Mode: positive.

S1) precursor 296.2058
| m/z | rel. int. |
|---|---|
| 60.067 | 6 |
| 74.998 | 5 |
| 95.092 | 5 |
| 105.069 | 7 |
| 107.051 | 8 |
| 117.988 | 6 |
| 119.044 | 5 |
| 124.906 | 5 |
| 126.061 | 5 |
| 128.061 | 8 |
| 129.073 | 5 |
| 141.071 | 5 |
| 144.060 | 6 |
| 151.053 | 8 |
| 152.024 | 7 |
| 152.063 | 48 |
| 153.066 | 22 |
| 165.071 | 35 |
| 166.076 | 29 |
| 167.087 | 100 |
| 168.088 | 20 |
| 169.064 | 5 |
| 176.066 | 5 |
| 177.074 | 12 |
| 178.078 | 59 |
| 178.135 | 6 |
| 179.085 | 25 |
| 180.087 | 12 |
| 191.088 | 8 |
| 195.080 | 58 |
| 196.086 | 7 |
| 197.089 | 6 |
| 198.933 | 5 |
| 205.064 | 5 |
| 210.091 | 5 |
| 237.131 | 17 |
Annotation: Neutral losses: C3H9N to 237.131. Assigned ions: 195.080 C14H11O+, 179.085 C14H11+, 167.087 C13H11+, 165.071 C13H9+, 151.053 C12H7+, 105.069 C8H9+. Ion formula probably C20H26NO+. Confidence 0.80. Elutes at 3.9 min.

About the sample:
MS platform: maXis
This injection: dose: 10 µM; extract: methanol; run type: standard
Data set: NIH Pharmacologically Active Library
MassIVE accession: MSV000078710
